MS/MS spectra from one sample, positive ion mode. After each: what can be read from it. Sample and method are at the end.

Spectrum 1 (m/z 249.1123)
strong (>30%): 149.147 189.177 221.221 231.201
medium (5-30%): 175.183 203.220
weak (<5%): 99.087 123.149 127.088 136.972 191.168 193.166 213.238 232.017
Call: Ion formula C14H17O4+; adduct and structure open. This scan alone may not settle the call. Some main peaks are unassigned, so the spectrum may be mixed. Observed at 358 s.

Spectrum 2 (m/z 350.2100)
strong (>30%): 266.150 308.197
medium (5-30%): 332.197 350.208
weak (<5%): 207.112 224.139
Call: Likely formula C18H27N3O4 ([M+H]+, ion C18H28N3O4+). Observed at 393 s.
Peaks: 350.208 C18H28N3O4+ (precursor); 332.197 C18H26N3O3+ loss of H2O; 308.197 C16H26N3O3+ loss of C2H2O; 266.150 C13H20N3O3+ loss of C5H8O

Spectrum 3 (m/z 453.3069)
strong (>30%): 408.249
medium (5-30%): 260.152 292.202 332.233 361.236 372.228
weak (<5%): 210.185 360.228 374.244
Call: Precursor loses C2H7N to 408.249. Formula candidates: C23H41N4O5+, score 0.11. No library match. Observed at 384 s.

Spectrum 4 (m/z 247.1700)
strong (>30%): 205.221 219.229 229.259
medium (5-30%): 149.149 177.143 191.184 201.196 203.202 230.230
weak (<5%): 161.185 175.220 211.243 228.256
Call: Tentative composition C16H23O2+. This scan alone may not settle the call. Some main peaks are unassigned, so the spectrum may be mixed. Observed at 398 s.

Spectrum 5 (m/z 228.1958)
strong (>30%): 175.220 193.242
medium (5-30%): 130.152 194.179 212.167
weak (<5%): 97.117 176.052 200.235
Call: Tentative composition C13H26NO2+. This scan alone may not settle the call. Some main peaks are unassigned, so the spectrum may be mixed. Observed at 398 s.

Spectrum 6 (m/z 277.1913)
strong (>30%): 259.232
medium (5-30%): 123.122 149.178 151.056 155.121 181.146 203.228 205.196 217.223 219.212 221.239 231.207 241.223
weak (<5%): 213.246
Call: Tentative composition C16H25N2O2+. This scan alone may not settle the call. Some main peaks are unassigned, so the spectrum may be mixed. Observed at 392 s.

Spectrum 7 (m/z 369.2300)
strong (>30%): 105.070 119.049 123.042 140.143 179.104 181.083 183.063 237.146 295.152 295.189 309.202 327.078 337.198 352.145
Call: Fragments with one fitting formula: 140.143 C9H18N+, 105.070 C8H9+. Formula: undetermined. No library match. Observed at 390 s.

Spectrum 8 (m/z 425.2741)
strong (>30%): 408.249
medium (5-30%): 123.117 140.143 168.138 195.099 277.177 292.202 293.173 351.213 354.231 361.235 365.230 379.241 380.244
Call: Precursor loses NH3 to 408.249. Formula candidates: C21H37N4O5+, score 0.71; C24H38N2NaO3+, score 0.08. Under C21H37N4O5+: fragments: 408.249 C21H34N3O5+, 292.202 C16H26N3O2+, 277.177 C12H25N2O5+, 168.138 C10H18NO+, 140.143 C9H18N+, 123.117 C9H15+. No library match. Observed at 385 s.

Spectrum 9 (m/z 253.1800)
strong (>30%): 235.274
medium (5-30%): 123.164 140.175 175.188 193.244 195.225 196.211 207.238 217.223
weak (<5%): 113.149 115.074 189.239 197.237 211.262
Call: Tentative composition C15H25O3+. This scan alone may not settle the call. Some main peaks are unassigned, so the spectrum may be mixed. Observed at 357 s.

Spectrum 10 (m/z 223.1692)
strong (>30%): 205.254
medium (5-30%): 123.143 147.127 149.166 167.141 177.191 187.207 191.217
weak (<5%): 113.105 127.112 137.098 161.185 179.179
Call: Ion formula C14H23O2+; adduct and structure open. This scan alone may not settle the call. Some main peaks are unassigned, so the spectrum may be mixed. Observed at 412 s.

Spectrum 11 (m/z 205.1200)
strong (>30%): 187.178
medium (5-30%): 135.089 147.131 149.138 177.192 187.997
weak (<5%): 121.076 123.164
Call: Tentative composition C13H17O2+. This scan alone may not settle the call. Some main peaks are unassigned, so the spectrum may be mixed. Observed at 366 s.

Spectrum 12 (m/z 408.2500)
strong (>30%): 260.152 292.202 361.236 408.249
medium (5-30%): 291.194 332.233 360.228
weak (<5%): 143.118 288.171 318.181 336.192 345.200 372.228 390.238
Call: Formula candidates: C19H39NO6P+, score 0.68. If right, neutral C19H38NO6P, [M+H]+. Under C19H39NO6P+: fragments: 372.228 C19H35NO4P+, 360.228 C18H35NO4P+, 336.192 C15H31NO5P+, 332.233 C17H35NO3P+, 292.202 C14H31NO3P+, 291.194 C18H27O3+. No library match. Observed at 381 s.

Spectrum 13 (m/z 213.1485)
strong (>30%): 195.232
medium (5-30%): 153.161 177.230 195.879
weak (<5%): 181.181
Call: Ion formula C12H21O3+; adduct and structure open. This scan alone may not settle the call. Some main peaks are unassigned, so the spectrum may be mixed. Observed at 365 s.

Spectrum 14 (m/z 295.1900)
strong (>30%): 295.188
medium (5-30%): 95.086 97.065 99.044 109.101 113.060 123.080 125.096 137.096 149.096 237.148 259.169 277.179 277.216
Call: Ion formula C17H27O4+; adduct and structure open. Observed at 401 s.
Peaks: 295.188 C17H27O4+ (precursor); 277.179 C17H25O3+ loss of H2O; 259.169 C17H23O2+ loss of 2 H2O; 237.148 C14H21O3+ loss of C3H6O; 149.096 C10H13O+ loss of C7H14O3; 137.096 C9H13O+ loss of C8H14O3; 125.096 C8H13O+ loss of C9H14O3; 123.080 C8H11O+ loss of C9H16O3; 113.060 C6H9O2+ loss of C11H18O2; 109.101 C8H13+ loss of C9H14O4; 99.044 C5H7O2+ loss of C12H20O2; 97.065 C6H9O+ loss of C11H18O3; 95.086 C7H11+

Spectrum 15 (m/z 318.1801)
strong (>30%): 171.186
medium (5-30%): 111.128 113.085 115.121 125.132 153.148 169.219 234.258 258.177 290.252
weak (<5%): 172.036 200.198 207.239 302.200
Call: Fragments with one fitting formula: 171.186 C10H23N2+, 125.132 C9H17+. Formula: undetermined. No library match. Observed at 394 s.

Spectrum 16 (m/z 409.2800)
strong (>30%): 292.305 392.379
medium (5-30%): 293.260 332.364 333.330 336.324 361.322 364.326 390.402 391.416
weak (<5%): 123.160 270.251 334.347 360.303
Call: Tentative composition C21H37N4O4+. Another ion of the same compound would help confirm this. Some main peaks are unassigned, so the spectrum may be mixed. Observed at 371 s.

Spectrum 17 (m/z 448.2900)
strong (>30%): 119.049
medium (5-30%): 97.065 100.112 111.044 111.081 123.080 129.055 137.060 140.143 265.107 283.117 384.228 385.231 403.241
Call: Fragments with one fitting formula: 140.143 C9H18N+, 100.112 C6H14N+. Formula: undetermined. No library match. Observed at 390 s.

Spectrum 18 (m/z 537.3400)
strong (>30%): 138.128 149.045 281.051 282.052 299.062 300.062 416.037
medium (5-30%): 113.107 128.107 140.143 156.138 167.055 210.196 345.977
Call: Fragments with one fitting formula: 140.143 C9H18N+, 138.128 C9H16N+, 113.107 C6H13N2+. Formula: undetermined. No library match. Observed at 406 s.

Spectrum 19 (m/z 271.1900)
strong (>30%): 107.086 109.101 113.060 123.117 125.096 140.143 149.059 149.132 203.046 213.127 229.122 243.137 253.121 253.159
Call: Tentative composition C15H27O4+. Observed at 366 s.
Peaks: 149.132 C11H17+ loss of C4H10O4; 149.059 C9H9O2+ loss of C6H18O2; 125.096 C8H13O+ loss of C7H14O3; 123.117 C9H15+ loss of C6H12O4; 113.060 C6H9O2+ loss of C9H18O2; 109.101 C8H13+ loss of C7H14O4; 107.086 C8H11+ loss of C7H16O4
Possible structures for C15H26O4 [M+H]+ (probability): Ethylene brassylate, O=C1CCCCCCCCCCCC(=O)OCCO1 (0.17); other (0.83)

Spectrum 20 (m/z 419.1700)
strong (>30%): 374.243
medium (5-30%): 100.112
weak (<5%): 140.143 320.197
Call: Tentative composition C22H27O8+. Another ion of the same compound would help confirm this. Some main peaks are unassigned, so the spectrum may be mixed. Observed at 366 s.

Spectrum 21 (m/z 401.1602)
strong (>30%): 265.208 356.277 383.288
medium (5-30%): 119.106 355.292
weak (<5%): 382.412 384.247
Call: Tentative composition C22H25O7+. This scan alone may not settle the call. Some main peaks are unassigned, so the spectrum may be mixed. Observed at 393 s.

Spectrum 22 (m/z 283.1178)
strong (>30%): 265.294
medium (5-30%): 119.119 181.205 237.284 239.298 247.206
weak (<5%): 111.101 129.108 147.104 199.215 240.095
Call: Tentative composition C14H19O6+. This scan alone may not settle the call. Some main peaks are unassigned, so the spectrum may be mixed. Observed at 385 s.

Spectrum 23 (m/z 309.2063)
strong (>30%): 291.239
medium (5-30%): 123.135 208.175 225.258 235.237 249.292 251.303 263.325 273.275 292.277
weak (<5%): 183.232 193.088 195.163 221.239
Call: Tentative composition C18H29O4+. This scan alone may not settle the call. Some main peaks are unassigned, so the spectrum may be mixed. Observed at 397 s.

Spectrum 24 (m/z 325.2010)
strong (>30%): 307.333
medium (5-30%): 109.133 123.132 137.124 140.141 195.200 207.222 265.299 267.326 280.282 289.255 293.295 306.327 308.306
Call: Ion formula C18H29O5+; adduct and structure open. This scan alone may not settle the call. Some main peaks are unassigned, so the spectrum may be mixed. Observed at 363 s.

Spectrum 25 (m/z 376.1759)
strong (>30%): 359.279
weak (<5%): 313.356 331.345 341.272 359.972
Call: Tentative composition C20H26NO6+. This scan alone may not settle the call. Some main peaks are unassigned, so the spectrum may be mixed. Observed at 357 s.

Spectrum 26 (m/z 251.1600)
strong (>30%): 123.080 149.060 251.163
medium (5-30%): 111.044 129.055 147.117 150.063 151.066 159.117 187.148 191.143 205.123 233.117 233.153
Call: Formula: undetermined. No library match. Observed at 378 s.

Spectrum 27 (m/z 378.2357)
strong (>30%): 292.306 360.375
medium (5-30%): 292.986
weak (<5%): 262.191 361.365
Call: Tentative composition C20H32N3O4+. This scan alone may not settle the call. Some main peaks are unassigned, so the spectrum may be mixed. Observed at 389 s.

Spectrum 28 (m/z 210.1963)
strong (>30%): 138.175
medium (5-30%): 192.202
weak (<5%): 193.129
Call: Tentative composition C12H24N3+. This scan alone may not settle the call. Some main peaks are unassigned, so the spectrum may be mixed. Observed at 390 s.

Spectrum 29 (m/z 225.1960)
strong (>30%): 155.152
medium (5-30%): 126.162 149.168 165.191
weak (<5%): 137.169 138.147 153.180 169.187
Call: Ion formula C13H25N2O+; adduct and structure open. This scan alone may not settle the call. Some main peaks are unassigned, so the spectrum may be mixed. Observed at 383 s.

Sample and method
Organism: Homo sapiens
Acquired on: LTQ Orbitrap Velos
Material: primary human airway epithelial cells
Time: 48 h
Treatment: icMERS-CoV infection
Method: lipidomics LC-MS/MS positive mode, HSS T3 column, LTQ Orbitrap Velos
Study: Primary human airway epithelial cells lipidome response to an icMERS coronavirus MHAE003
